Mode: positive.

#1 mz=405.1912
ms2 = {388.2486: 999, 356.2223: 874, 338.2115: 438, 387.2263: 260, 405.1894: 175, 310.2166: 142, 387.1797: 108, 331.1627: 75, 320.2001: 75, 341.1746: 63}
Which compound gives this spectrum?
C22H29O7+; most likely C22H28O7 as [M+H]+. No structure assigned. Some main peaks are unassigned, so the spectrum may be mixed. Eluted at 458 s.

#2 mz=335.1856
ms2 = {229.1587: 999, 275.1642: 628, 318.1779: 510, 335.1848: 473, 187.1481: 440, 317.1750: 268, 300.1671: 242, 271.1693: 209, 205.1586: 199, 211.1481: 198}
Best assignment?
C19H27O5+; most likely C19H26O5 as [M+H]+. No structure assigned. Eluted at 460 s.
Fragment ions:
  187.1481 C14H19+ (loss of C5H8O5)
  205.1586 C14H21O+ (loss of C5H6O4)
  211.1481 C16H19+ (loss of C3H8O5)
  229.1587 C16H21O+ (loss of C3H6O4)
  271.1693 C18H23O2+ (loss of CH2O2 + H2O)
  275.1642 C17H23O3+ (loss of C2H4O2)
  317.1750 C19H25O4+ (loss of H2O)
  335.1848 C19H27O5+ precursor

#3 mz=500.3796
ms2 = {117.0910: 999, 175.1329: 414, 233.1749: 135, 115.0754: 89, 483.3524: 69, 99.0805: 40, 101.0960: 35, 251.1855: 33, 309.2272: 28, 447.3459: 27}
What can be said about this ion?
Likely PPG (8), CC(O)COC(C)COC(C)COC(C)COC(C)COC(C)COC(C)COC(C)CO (C24H50O9, [M+NH4]+). Eluted at 462 s.
Chance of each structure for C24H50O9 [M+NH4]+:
  0.77 PPG (8), CC(O)COC(C)COC(C)COC(C)COC(C)COC(C)COC(C)COC(C)CO
  0.05 OCCCOCCCOCCCOCCCOCCCOCCCOCCCOCCCO
  0.04 CC(O)COC(C)COC(C)COC(C)COCC(C)OCC(C)OCC(C)OCC(C)O
  0.14 not listed
Fragment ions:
  115.0754 C6H11O2+
  117.0910 C6H13O2+
  175.1329 C9H19O3+
  233.1749 C12H25O4+
  483.3524 C24H51O9+ (loss of NH3)

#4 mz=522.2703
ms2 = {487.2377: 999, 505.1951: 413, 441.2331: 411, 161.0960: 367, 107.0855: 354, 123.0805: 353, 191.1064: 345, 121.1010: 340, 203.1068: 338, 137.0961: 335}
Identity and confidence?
Best ion formula, uncertain: C27H40NO9+. Eluted at 464 s.
Fragment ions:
  107.0855 C8H11+
  121.1010 C9H13+
  123.0805 C8H11O+
  137.0961 C9H13O+
  161.0960 C11H13O+
  191.1064 C12H15O2+
  203.1068 C13H15O2+

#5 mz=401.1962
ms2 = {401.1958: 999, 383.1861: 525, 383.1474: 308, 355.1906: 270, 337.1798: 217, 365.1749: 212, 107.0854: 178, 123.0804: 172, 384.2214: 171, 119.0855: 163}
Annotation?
[M+H]+ of C23H28O6; a weak lead is CC12CCC(=O)C=C1CC(C(=O)O)C1C3CCC4(CCC(=O)O4)C3(C)CC3OC312 or something close to it. Eluted at 467 s.
Chance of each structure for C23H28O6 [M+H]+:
  0.19 CC12CCC(=O)C=C1CC(C(=O)O)C1C3CCC4(CCC(=O)O4)C3(C)CC3OC312
  0.06 CC12CC3OC34C(C3CC5(CC(=O)CCC54C)OC3=O)C1CCC21CCC(=O)O1
  0.05 CC12CCC(=O)C=C1CC(C(=O)O)C1C2C(=O)CC2(C)C1CCC21CCC(=O)O1
  0.04 CC12CCC(=O)C=C1C(O)C1C(=O)OC23CCC2(C)C(CCC24CCC(=O)O4)C13
  0.66 not listed
Fragment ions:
  107.0854 C8H11+
  119.0855 C9H11+
  123.0804 C8H11O+
  337.1798 C22H25O3+ (loss of CH2O2 + H2O)
  355.1906 C22H27O4+ (loss of CH2O2)
  365.1749 C23H25O4+ (loss of 2 H2O)
  383.1861 C23H27O5+ (loss of H2O)
  401.1958 C23H29O6+ precursor

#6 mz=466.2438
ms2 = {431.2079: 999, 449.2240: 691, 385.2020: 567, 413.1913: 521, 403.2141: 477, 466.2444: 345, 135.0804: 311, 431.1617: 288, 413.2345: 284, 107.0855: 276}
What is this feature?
C24H36NO8+; most likely C24H32O8 as [M+NH4]+. No structure assigned. Eluted at 468 s.
Fragment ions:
  107.0855 C8H11+
  135.0804 C9H11O+
  466.2444 C24H36NO8+ precursor

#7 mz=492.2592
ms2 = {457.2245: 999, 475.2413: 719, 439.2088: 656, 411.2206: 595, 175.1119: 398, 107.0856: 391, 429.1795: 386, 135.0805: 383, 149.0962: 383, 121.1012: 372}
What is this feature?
C26H38NO8+; most likely C26H34O8 as [M+NH4]+. No structure assigned. Eluted at 474 s.
Fragment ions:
  107.0856 C8H11+
  121.1012 C9H13+
  135.0805 C9H11O+
  149.0962 C10H13O+
  175.1119 C12H15O+

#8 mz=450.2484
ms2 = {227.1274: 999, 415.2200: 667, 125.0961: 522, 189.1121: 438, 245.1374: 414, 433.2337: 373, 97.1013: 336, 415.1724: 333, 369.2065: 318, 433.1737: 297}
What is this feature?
C24H36NO7+; most likely C24H32O7 as [M+NH4]+. No structure assigned. Eluted at 479 s.
Fragment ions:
  97.1013 C7H13+
  125.0961 C8H13O+
  189.1121 C9H17O4+
  227.1274 C12H19O4+
  245.1374 C12H21O5+
  369.2065 C23H29O4+ (loss of CH7NO3)

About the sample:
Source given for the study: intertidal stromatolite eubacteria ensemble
MS platform: Q Exactive
Run details: site: S1; material: pool water (dissolved organic matter); method: C18 reverse phase, positive ESI, Q Exactive; setting: stromatolite barrage pool
Data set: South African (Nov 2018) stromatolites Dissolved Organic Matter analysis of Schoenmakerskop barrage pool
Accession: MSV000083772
